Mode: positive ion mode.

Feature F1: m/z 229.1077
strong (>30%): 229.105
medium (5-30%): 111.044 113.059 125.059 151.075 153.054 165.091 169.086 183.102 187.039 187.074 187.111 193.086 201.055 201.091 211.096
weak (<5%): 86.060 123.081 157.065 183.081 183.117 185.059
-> Neutral losses: H2O to 211.096, 2 H2O to 193.086, C2H4O2 to 169.086, CH2O2 + H2O to 165.091. By mass alone: 165.091 C10H13O2+, 153.054 C8H9O3+, 151.075 C9H11O2+, 125.059 C7H9O2+, 123.081 C8H11O+, 113.059 C6H9O2+, 111.044 C6H7O2+, 86.060 C4H8NO+. tR 187 s.

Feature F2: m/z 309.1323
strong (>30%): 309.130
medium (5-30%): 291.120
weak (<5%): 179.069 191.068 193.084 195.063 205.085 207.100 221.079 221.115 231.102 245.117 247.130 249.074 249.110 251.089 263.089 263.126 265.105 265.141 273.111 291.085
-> Neutral losses: 2 H2O to 273.111, CH2O2 to 263.126, C2H4O2 to 249.110, CH2O2 + H2O to 245.117. tR 220 s.

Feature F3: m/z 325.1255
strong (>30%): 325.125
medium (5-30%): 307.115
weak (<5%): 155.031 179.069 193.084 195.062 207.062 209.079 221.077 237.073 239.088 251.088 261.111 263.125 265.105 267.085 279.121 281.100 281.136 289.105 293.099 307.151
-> Likely formula C14H22O7 ([M+Na]+, ion C14H22NaO7+). (p = 0.76). tR 221 s.
Peak formulas, by exact mass: 155.031 C5H8NaO4+ (C9H14O3 lost) | 193.084 C9H14NaO3+ (C5H8O4 lost) | 195.062 C8H12NaO4+ (C6H10O3 lost) | 207.062 C9H12NaO4+ (C5H10O3 lost) | 209.079 C11H13O4+ (C3H9NaO3 lost) | 221.077 C10H14NaO4+ (C4H8O3 lost) | 237.073 C10H14NaO5+ (C4H8O2 lost) | 239.088 C10H16NaO5+ (C4H6O2 lost) | 251.088 C11H16NaO5+ (C3H6O2 lost) | 263.125 C13H20NaO4+ (CH2O3 lost) | 293.099 C13H18NaO6+ (CH4O lost) | 307.115 C14H20NaO6+ (H2O lost) | 325.125 C14H22NaO7+ precursor

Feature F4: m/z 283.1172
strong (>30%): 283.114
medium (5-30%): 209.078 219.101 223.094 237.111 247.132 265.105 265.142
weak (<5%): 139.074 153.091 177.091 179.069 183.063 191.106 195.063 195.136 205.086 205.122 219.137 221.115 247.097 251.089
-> Best ion formula, uncertain: C12H20NaO6+. (p = 0.74). tR 227 s.
Peak formulas, by exact mass: 139.074 C8H11O2+ (C4H9NaO4 lost) | 153.091 C9H13O2+ (C3H7NaO4 lost) | 177.091 C11H13O2+ (CH7NaO4 lost) | 179.069 C10H11O3+ (C2H9NaO3 lost) | 183.063 C7H12NaO4+ (C5H8O2 lost) | 191.106 C12H15O2+ (H5NaO4 lost) | 195.063 C8H12NaO4+ (C4H8O2 lost) | 205.086 C12H13O3+ (H7NaO3 lost) | 209.078 C9H14NaO4+ (C3H6O2 lost) | 223.094 C10H16NaO4+ (C2H4O2 lost) | 251.089 C11H16NaO5+ (CH4O lost) | 283.114 C12H20NaO6+ precursor

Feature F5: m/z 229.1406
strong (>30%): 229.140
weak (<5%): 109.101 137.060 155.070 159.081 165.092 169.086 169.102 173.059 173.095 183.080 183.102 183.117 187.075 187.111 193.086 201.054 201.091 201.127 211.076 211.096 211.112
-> Composition C10H22NaO4+; not identified further. Another ion of the same compound would help confirm this. tR 260 s.

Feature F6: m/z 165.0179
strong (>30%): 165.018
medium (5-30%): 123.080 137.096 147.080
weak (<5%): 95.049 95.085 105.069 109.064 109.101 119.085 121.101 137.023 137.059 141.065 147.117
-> Neutral losses: CO to 137.023. tR 383 s.

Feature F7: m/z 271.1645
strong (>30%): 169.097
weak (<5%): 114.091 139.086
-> Best ion formula, uncertain: C13H23N2O4+. (p = 0.65). tR 413 s.
Peak formulas, by exact mass: 169.097 C8H13N2O2+ (C5H10O2 lost)

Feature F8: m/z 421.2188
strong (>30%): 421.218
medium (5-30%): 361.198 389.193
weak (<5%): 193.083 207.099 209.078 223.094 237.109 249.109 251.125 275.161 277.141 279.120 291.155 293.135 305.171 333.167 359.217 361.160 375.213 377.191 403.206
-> Likely formula C21H34O7 ([M+Na]+, ion C21H34NaO7+). (p = 0.77). tR 419 s.
Peak formulas, by exact mass: 193.083 C9H14NaO3+ | 207.099 C10H16NaO3+ | 209.078 C9H14NaO4+ | 223.094 C10H16NaO4+ (C11H18O3 lost) | 237.109 C11H18NaO4+ (C10H16O3 lost) | 249.109 C12H18NaO4+ (C9H16O3 lost) | 251.125 C12H20NaO4+ (C9H14O3 lost) | 275.161 C15H24NaO3+ (C6H10O4 lost) | 277.141 C14H22NaO4+ (C7H12O3 lost) | 279.120 C13H20NaO5+ (C8H14O2 lost) | 291.155 C15H24NaO4+ (C6H10O3 lost) | 293.135 C14H22NaO5+ (C7H12O2 lost) | 305.171 C16H26NaO4+ (C5H8O3 lost) | 333.167 C17H26NaO5+ (C4H8O2 lost) | 361.160 C18H26NaO6+ (C3H8O lost) | 361.198 C19H30NaO5+ (C2H4O2 lost) | 375.213 C20H32NaO5+ (CH2O2 lost) | 377.191 C19H30NaO6+ (C2H4O lost) | 389.193 C20H30NaO6+ (CH4O lost) | 421.218 C21H34NaO7+ precursor

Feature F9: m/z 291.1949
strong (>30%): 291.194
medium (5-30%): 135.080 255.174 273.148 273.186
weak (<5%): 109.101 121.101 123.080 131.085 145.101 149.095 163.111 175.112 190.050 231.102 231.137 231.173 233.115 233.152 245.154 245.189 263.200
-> Composition C18H27O3+; not identified further. (p = 1.00). tR 419 s.
Peak formulas, by exact mass: 109.101 C8H13+ (C10H14O3 lost) | 121.101 C9H13+ (C9H14O3 lost) | 123.080 C8H11O+ (C10H16O2 lost) | 131.085 C10H11+ (C8H16O3 lost) | 135.080 C9H11O+ (C9H16O2 lost) | 145.101 C11H13+ (C7H14O3 lost) | 149.095 C10H13O+ (C8H14O2 lost) | 163.111 C11H15O+ (C7H12O2 lost) | 175.112 C12H15O+ (C6H12O2 lost) | 231.137 C15H19O2+ (C3H8O lost) | 231.173 C16H23O+ (C2H4O2 lost) | 233.152 C15H21O2+ (C3H6O lost) | 245.154 C16H21O2+ (C2H6O lost) | 245.189 C17H25O+ (CH2O2 lost) | 255.174 C18H23O+ (2 H2O lost) | 263.200 C17H27O2+ (CO lost) | 291.194 C18H27O3+ precursor

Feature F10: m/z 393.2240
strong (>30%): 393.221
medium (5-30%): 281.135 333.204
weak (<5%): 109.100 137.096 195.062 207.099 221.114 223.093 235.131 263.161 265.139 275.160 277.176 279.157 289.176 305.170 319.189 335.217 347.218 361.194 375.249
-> Best ion formula, uncertain: C20H34NaO6+. (p = 0.81). tR 513 s.
Peak formulas, by exact mass: 109.100 C8H13+ | 137.096 C9H13O+ | 195.062 C8H12NaO4+ (C12H22O2 lost) | 207.099 C10H16NaO3+ (C10H18O3 lost) | 221.114 C11H18NaO3+ (C9H16O3 lost) | 223.093 C10H16NaO4+ (C10H18O2 lost) | 263.161 C14H24NaO3+ (C6H10O3 lost) | 275.160 C15H24NaO3+ (C5H10O3 lost) | 279.157 C14H24NaO4+ (C6H10O2 lost) | 281.135 C13H22NaO5+ (C7H12O lost) | 289.176 C16H26NaO3+ (C4H8O3 lost) | 305.170 C16H26NaO4+ (C4H8O2 lost) | 319.189 C19H27O4+ (CH7NaO2 lost) | 333.204 C20H29O4+ (H5NaO2 lost) | 347.218 C19H32NaO4+ (CH2O2 lost) | 393.221 C20H34NaO6+ precursor

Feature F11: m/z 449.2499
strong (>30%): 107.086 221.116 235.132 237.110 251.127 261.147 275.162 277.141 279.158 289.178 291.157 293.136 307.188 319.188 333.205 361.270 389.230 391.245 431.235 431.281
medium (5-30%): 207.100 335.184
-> Unknown. tR 522 s.

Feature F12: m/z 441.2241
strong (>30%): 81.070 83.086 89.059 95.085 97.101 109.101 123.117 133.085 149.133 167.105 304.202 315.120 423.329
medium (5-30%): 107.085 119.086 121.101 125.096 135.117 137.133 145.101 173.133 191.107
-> Best ion formula, uncertain: C24H34NaO6+. (p = 0.82). tR 566 s.
Peak formulas, by exact mass: 81.070 C6H9+ | 83.086 C6H11+ | 95.085 C7H11+ | 97.101 C7H13+ | 107.085 C8H11+ | 109.101 C8H13+ | 119.086 C9H11+ | 121.101 C9H13+ | 123.117 C9H15+ | 125.096 C8H13O+ | 135.117 C10H15+ | 137.133 C10H17+ | 145.101 C11H13+ | 149.133 C11H17+ | 167.105 C10H15O2+ | 304.202 C19H28O3+• | 315.120 C16H20NaO5+ (C8H14O lost)

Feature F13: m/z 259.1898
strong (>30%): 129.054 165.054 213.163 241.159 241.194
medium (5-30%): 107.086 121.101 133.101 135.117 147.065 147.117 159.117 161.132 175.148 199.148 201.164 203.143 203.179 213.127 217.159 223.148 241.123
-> Likely magnesium adduct ion: MgC16H27O+. (p = 0.58). tR 579 s.

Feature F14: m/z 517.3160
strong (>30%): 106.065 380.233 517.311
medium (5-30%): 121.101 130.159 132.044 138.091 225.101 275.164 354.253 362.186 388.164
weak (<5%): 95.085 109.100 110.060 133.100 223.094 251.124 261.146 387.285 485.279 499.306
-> Candidate ion formulas, none certain: C31H41N4O3+ (94% of fragment height). Neutral losses: H2O to 499.306. By mass alone: 138.091 C8H12NO+, 133.100 C10H13+, 130.159 C8H20N+, 121.101 C9H13+, 110.060 C6H8NO+, 109.100 C8H13+, 106.065 C7H8N+, 95.085 C7H11+. tR 585 s.

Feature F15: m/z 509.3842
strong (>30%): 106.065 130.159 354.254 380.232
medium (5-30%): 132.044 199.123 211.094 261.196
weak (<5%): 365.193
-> [M+H]+ of C31H48N4O2; best candidate, uncertain: CCCCCCCCNC(=O)Nc1ccc(Cc2ccc(NC(=O)NCCCCCCCC)cc2)cc1. Class: Benzene and substituted derivatives. (p = 0.64). tR 617 s.
Ranked candidates for C31H48N4O2 [M+H]+: 64% CCCCCCCCNC(=O)Nc1ccc(Cc2ccc(NC(=O)NCCCCCCCC)cc2)cc1 | 4% CCCCC(CC)CNC(=O)Nc1ccc(Cc2ccc(NC(=O)NCC(CC)CCCC)cc2)cc1 | 32% other
Peak formulas, by exact mass: 106.065 C7H8N+ | 130.159 C8H20N+ | 132.044 C8H6NO+ | 199.123 C13H15N2+ | 261.196 C16H25N2O+ | 354.254 C22H32N3O+ (C9H17NO lost) | 380.232 C23H30N3O2+ (C8H19N lost)

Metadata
Source given for the study: environmental samples
Mass spectrometer: LTQ Orbitrap Elite
Preparation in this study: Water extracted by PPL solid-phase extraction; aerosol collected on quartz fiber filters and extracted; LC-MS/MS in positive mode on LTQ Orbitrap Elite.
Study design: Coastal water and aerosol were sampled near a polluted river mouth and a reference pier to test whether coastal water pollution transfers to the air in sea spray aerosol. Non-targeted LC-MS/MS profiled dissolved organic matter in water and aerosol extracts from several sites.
This injection: setting: coastal air; method: LC-MS/MS positive mode, LTQ Orbitrap Elite; material: aerosol; latitude and longitude as deposited: 32.87 N, 117.25 W
Project: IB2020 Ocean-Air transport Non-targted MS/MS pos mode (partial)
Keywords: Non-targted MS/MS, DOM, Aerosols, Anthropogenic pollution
